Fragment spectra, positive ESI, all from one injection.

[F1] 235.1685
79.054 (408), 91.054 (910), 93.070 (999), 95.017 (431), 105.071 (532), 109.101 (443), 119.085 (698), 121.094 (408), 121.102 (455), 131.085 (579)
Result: The ion is C15H23O2+. Observed at 399 s.

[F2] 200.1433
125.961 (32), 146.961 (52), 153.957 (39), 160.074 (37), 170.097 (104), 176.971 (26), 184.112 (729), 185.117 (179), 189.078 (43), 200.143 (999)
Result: Ion formula probably C14H18N+. The call may need more than this one scan. Observed at 401 s.
Fragment ions: 170.097: C12H12N+ loss of C2H6 | 184.112: C13H14N+ loss of CH4 | 200.143: C14H18N+ precursor

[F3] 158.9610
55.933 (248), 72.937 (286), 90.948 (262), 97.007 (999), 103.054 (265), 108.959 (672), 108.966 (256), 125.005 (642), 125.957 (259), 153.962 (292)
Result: Reads as inorganic or metal-containing ion. Observed at 402 s.

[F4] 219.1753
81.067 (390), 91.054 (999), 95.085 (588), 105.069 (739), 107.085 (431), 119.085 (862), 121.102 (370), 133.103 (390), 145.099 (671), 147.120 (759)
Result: Low-mass fragments fit 119.085 C9H11+, 107.085 C8H11+, 91.054 C7H7+. Possible markers: 91.054 (benzyl or tropylium). Observed at 403 s.

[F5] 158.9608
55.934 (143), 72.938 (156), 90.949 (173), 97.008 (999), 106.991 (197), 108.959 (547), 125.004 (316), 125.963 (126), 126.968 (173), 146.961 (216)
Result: Reads as inorganic or metal-containing ion. Observed at 404 s.

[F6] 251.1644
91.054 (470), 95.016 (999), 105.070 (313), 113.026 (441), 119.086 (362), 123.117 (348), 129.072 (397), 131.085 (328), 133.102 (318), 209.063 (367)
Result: The ion is C15H23O3+. A better scan would help confirm this. Some main peaks are unassigned, so the spectrum may be mixed. Observed at 404 s.

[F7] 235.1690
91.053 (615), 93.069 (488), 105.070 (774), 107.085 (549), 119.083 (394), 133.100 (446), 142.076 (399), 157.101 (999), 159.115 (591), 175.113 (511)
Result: The ion is C15H23O2+. Observed at 405 s.

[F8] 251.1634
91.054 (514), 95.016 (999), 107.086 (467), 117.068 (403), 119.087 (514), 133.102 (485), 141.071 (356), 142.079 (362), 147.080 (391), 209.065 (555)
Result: Low-mass fragments fit 91.054 C7H7+. Possible markers: 91.054 (benzyl or tropylium). Observed at 406 s.

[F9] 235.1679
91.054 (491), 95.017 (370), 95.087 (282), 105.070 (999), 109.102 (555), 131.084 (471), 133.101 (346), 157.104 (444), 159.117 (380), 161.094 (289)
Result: The ion is C15H23O2+. Observed at 406 s.

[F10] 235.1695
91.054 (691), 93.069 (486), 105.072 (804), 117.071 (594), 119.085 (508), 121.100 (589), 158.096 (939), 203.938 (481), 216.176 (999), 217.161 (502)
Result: The ion is C15H23O2+. A better scan would help confirm this. Some main peaks are unassigned, so the spectrum may be mixed. Observed at 408 s.

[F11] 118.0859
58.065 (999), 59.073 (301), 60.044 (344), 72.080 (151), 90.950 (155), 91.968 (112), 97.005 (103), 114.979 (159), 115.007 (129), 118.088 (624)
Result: Losses from the precursor: CH2O2 to 72.080, C2H4O2 to 58.065. Low-mass fragments fit 60.044 C2H6NO+, 58.065 C3H8N+. Observed at 408 s.

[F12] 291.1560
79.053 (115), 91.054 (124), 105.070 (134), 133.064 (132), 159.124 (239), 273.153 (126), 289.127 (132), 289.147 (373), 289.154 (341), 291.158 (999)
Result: Low-mass fragments fit 159.124 C6H15N4O+, 105.070 C8H9+, 91.054 C7H7+. Possible markers: 91.054 (benzyl or tropylium). Observed at 414 s.

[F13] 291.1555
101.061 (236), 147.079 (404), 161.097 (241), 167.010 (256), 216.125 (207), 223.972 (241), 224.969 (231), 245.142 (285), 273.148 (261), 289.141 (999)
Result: Losses from the precursor: C2H5NO2 to 216.125. Observed at 415 s.

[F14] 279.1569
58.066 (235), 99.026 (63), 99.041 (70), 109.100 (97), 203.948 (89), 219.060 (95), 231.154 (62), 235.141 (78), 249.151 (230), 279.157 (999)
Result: Losses from the precursor: CH4S to 231.154. Low-mass fragments fit 58.066 C3H8N+. Observed at 415 s.

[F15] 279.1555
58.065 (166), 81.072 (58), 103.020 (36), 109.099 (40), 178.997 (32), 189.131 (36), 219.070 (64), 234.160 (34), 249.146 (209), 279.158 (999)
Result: Losses from the precursor: CH2O to 249.146. Low-mass fragments fit 58.065 C3H8N+. Observed at 416 s.

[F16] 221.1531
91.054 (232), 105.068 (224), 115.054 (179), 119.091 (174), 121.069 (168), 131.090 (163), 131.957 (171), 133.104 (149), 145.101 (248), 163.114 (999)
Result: The ion is C14H21O2+. Some main peaks are unassigned, so the spectrum may be mixed. Observed at 417 s.

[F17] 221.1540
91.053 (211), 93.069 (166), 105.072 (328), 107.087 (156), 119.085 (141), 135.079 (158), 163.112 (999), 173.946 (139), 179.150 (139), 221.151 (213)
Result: The ion is C14H21O2+. A better scan would help confirm this. Observed at 417 s.
Fragment ions: 93.069: C7H9+ | 119.085: C9H11+ | 163.112: C11H15O+ loss of C3H6O

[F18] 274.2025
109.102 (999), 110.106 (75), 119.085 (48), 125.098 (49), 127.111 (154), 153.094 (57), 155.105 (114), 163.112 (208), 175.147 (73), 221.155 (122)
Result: Ion formula probably C14H28NO4+. Observed at 418 s.
Fragment ions: 109.102: C8H13+ | 119.085: C9H11+ | 127.111: C8H15O+ | 163.112: C11H15O+ | 175.147: C13H19+ loss of CH9NO4

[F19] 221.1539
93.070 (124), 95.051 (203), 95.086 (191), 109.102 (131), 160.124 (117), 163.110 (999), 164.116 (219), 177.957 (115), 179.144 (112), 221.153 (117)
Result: The ion is C14H21O2+. A better scan would help confirm this. Some main peaks are unassigned, so the spectrum may be mixed. Observed at 418 s.

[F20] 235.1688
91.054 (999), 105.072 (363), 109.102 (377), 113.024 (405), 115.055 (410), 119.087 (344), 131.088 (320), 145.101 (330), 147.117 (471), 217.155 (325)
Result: The ion is C15H23O2+. Observed at 420 s.

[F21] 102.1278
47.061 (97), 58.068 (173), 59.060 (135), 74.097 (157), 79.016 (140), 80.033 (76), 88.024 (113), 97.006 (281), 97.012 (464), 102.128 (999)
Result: The ion is C6H16N+. A better scan would help confirm this. Some main peaks are unassigned, so the spectrum may be mixed. Observed at 420 s.

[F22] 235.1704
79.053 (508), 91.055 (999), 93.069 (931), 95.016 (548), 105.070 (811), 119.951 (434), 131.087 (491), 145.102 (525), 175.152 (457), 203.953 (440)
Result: Low-mass fragments fit 145.102 C11H13+, 105.070 C8H9+, 91.055 C7H7+. Possible markers: 91.055 (benzyl or tropylium). Observed at 421 s.

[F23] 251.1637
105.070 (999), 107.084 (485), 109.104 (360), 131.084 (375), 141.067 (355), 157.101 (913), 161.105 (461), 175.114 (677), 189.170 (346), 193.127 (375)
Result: The ion is C15H23O3+. Some main peaks are unassigned, so the spectrum may be mixed. Observed at 422 s.

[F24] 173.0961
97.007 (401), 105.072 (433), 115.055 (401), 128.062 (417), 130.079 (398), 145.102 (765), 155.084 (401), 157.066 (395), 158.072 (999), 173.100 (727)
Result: Losses from the precursor: CO to 145.102. Observed at 423 s.

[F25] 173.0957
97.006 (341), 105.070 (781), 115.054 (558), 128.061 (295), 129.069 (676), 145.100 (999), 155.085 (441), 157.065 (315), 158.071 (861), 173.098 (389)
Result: Ion formula probably C12H13O+. Observed at 424 s.

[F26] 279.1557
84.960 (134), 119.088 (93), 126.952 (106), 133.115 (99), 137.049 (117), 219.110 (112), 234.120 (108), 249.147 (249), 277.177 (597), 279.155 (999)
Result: Unassigned. Observed at 426 s.

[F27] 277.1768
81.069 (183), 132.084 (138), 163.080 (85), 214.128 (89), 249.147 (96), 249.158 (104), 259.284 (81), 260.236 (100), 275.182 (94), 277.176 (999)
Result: Losses from the precursor: C2H4 to 249.147. Observed at 428 s.

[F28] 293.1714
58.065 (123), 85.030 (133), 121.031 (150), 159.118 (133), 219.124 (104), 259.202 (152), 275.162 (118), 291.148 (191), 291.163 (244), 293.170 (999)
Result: Losses from the precursor: H2O to 275.162. Low-mass fragments fit 58.065 C3H8N+. Observed at 428 s.

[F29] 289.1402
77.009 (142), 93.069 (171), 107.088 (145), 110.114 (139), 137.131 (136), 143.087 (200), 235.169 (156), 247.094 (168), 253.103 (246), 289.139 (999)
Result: Ion formula probably C15H22NaO4+. Observed at 429 s.

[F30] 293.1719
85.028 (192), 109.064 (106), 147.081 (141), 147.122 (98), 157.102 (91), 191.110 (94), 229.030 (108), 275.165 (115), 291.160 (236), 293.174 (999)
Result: Low-mass fragments fit 85.028 C4H5O2+. Observed at 430 s.

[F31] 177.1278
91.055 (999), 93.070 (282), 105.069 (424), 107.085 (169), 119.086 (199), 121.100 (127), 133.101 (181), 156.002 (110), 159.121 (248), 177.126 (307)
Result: Low-mass fragments fit 133.101 C10H13+, 119.086 C9H11+, 107.085 C8H11+, 105.069 C8H9+, 93.070 C7H9+, 91.055 C7H7+. Possible markers: 91.055 (benzyl or tropylium). Observed at 433 s.

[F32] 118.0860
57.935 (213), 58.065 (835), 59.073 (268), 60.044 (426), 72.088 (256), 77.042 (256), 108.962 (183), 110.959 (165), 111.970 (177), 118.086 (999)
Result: The ion is C5H12NO2+. Observed at 433 s.

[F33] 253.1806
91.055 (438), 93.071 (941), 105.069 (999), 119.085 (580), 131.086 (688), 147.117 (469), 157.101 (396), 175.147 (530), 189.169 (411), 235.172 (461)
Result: Losses from the precursor: H2O to 235.172. Low-mass fragments fit 119.085 C9H11+, 105.069 C8H9+. Observed at 434 s.

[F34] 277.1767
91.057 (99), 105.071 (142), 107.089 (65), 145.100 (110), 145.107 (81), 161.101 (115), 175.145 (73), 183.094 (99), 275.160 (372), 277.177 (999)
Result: Unknown. Observed at 435 s.

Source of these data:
Sample origin: Dictyotales
Acquired on: UHPLC-ESI-MS qTof
Preparation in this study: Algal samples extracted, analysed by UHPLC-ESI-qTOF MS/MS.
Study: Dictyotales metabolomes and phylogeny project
Tags: Dictyotales, Biogeography, Chemotaxonomy, Phylogeny
Repository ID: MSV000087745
